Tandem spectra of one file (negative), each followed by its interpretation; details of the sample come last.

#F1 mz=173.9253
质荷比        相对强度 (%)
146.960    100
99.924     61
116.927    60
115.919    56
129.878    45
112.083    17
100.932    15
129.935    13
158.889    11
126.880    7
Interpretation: Reads as inorganic or metal-containing ion. Eluted at 1002 s. Collision energy 21.5.

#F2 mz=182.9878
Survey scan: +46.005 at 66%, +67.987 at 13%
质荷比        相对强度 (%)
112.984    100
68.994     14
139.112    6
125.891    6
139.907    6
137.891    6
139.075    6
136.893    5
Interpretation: Reads as inorganic or metal-containing ion. Eluted at 1002 s. Collision energy 21.5.

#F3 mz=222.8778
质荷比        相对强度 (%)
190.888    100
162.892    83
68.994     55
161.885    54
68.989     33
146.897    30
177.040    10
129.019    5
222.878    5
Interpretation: Reads as inorganic or metal-containing ion. Eluted at 1016 s. Collision energy 21.5.

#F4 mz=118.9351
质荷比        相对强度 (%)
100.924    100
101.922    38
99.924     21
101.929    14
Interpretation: Reads as inorganic or metal-containing ion. A better scan would help confirm this. The spectrum may be mixed. Eluted at 1005 s. Collision energy 21.5.

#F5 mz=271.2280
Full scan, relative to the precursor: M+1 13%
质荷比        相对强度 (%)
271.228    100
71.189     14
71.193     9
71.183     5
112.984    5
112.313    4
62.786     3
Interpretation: Best ion formula, uncertain: C16H31O3-. A better scan would help confirm this. Eluted at 1017 s. Collision energy 21.5.

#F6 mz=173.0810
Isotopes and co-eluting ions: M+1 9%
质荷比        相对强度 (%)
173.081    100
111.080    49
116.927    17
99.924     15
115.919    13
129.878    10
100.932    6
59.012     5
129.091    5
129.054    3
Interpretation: Reads as inorganic or metal-containing ion. A better scan would help confirm this. Eluted at 1007 s. Collision energy 21.5.

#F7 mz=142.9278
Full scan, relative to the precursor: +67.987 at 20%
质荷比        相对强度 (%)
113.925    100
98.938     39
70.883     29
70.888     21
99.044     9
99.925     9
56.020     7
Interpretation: Reads as inorganic or metal-containing ion. Eluted at 1003 s. Collision energy 21.5.

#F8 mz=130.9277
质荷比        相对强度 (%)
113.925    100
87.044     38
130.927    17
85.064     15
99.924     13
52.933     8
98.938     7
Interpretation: Reads as inorganic or metal-containing ion. The spectrum may be mixed. Eluted at 1002 s. Collision energy 21.5.

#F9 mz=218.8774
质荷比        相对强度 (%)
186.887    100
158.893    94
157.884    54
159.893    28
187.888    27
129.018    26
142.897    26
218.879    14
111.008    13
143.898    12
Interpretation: Reads as inorganic or metal-containing ion. The spectrum may be mixed. Eluted at 1002 s. Collision energy 21.5.

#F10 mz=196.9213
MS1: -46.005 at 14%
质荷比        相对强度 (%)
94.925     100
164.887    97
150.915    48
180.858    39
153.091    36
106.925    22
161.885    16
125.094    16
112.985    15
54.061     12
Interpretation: Reads as inorganic or metal-containing ion. Eluted at 1017 s. Collision energy 21.5.

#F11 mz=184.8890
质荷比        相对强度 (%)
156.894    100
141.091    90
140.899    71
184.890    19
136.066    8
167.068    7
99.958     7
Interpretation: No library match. No formula scored well. Losses from the precursor: CO to 156.894, CO2 to 140.899. The spectrum may be mixed. Eluted at 1012 s. Collision energy 21.5.

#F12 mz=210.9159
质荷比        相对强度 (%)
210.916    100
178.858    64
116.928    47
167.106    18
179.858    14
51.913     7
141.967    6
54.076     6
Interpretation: Reads as inorganic or metal-containing ion. Eluted at 1006 s. Collision energy 21.5.

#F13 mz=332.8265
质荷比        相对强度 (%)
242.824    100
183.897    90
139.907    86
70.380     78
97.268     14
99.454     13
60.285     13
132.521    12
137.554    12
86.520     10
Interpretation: Reads as inorganic or metal-containing ion. Eluted at 1006 s. Collision energy 21.5.

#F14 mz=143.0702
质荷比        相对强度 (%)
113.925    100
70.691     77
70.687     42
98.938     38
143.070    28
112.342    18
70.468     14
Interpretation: Reads as inorganic or metal-containing ion. The spectrum may be mixed. Eluted at 1013 s. Collision energy 21.5.

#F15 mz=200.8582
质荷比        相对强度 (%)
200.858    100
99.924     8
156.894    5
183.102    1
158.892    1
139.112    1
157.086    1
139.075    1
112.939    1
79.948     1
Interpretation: Reads as inorganic or metal-containing ion. Eluted at 1003 s. Collision energy 21.5.

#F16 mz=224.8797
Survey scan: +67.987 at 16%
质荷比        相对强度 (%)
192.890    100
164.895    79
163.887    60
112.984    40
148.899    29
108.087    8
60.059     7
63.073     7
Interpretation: Reads as inorganic or metal-containing ion. Eluted at 1002 s. Collision energy 21.5.

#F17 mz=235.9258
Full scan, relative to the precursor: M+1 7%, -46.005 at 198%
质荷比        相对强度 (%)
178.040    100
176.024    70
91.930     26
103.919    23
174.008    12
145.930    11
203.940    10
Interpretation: Reads as inorganic or metal-containing ion. A better scan would help confirm this. Eluted at 1012 s. Collision energy 21.5.

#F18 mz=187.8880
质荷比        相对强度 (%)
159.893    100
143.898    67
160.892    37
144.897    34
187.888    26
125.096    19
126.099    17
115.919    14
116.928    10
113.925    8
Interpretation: Reads as inorganic or metal-containing ion. The spectrum may be mixed. Eluted at 1006 s. Collision energy 21.5.

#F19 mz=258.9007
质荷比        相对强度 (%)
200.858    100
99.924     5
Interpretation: Reads as inorganic or metal-containing ion. A better scan would help confirm this. Eluted at 1002 s. Collision energy 21.5.

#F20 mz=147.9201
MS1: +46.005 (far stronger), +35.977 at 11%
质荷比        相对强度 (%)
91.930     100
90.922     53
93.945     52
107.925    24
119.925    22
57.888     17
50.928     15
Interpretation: Reads as inorganic or metal-containing ion. Eluted at 1010 s. Collision energy 21.5.

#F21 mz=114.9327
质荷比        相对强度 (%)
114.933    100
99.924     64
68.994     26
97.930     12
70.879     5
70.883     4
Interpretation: Reads as inorganic or metal-containing ion. A better scan would help confirm this. Eluted at 1004 s. Collision energy 21.5.

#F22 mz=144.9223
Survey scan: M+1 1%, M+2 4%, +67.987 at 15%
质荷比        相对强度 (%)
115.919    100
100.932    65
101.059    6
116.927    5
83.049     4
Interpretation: Reads as inorganic or metal-containing ion. Eluted at 1005 s. Collision energy 21.5.

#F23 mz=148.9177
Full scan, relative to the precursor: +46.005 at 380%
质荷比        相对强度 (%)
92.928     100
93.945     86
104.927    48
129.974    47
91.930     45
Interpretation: Reads as inorganic or metal-containing ion. Eluted at 1010 s. Collision energy 21.5.

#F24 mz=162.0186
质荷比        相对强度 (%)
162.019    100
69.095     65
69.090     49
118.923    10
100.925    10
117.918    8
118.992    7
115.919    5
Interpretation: Reads as inorganic or metal-containing ion. A better scan would help confirm this. The spectrum may be mixed. Eluted at 1012 s. Collision energy 21.5.

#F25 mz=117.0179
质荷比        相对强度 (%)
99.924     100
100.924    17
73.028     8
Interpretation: Reads as inorganic or metal-containing ion. The spectrum may be mixed. Eluted at 1002 s. Collision energy 21.5.

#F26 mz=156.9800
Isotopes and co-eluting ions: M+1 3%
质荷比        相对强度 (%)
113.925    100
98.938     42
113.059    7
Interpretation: Reads as inorganic or metal-containing ion. Eluted at 1018 s. Collision energy 21.5.

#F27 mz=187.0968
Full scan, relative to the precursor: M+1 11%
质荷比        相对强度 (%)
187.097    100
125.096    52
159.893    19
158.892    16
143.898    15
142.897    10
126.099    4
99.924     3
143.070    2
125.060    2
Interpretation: Reads as inorganic or metal-containing ion. A better scan would help confirm this. Eluted at 1003 s. Collision energy 21.5.

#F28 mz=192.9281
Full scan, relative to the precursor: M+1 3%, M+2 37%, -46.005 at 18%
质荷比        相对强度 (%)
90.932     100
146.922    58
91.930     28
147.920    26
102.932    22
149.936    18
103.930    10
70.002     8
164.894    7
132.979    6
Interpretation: Reads as inorganic or metal-containing ion. Eluted at 1001 s. Collision energy 21.5.

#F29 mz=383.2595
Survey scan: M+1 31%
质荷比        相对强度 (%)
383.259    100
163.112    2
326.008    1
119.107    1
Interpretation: Best ion formula, uncertain: C25H35O3-. A better scan would help confirm this. Eluted at 1010 s. Collision energy 21.5.
Candidates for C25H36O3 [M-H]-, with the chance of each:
- CCOC(c1cc(C)cc(C(C)(C)C)c1O)c1cc(C)cc(C(C)(C)C)c1O (14%)
- other (86%)

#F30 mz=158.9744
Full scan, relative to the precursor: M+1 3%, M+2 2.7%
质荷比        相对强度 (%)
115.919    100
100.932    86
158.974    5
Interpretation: Reads as inorganic or metal-containing ion. Eluted at 1003 s. Collision energy 21.5.

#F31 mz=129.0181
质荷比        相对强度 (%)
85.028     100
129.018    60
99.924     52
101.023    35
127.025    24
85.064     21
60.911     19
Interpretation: Reads as inorganic or metal-containing ion. A better scan would help confirm this. The spectrum may be mixed. Eluted at 1013 s. Collision energy 21.5.

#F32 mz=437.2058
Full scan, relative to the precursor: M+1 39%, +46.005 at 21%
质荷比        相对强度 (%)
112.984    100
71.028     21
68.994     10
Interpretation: Best ion formula, uncertain: C23H30N2NaO5-. This ion alone may not settle the call. Eluted at 1005 s. Collision energy 21.5.

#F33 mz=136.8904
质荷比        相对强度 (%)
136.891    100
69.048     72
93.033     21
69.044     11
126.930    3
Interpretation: Reads as inorganic or metal-containing ion. A better scan would help confirm this. The spectrum may be mixed. Eluted at 1004 s. Collision energy 21.5.

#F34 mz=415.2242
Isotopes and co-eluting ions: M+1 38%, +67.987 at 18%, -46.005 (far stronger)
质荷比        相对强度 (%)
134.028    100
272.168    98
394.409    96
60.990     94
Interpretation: Best ion formula, uncertain: C23H31N2O5-. This ion alone may not settle the call. Much of the strong signal is not assigned to this ion. Eluted at 1013 s. Collision energy 21.5.

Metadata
Organism or sample type: Solanum lycopersicum
Mass spectrometer: Thermo Q Exactive Plus Orbitrap
Preparation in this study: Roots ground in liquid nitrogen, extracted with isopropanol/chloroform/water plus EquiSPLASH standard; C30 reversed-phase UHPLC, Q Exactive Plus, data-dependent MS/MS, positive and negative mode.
Strain: Moneymaker
Treatment: hypoxia (48 h waterlogging)
Method: C30 reversed phase, negative mode
Extract: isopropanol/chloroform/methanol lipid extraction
Material: roots
Study: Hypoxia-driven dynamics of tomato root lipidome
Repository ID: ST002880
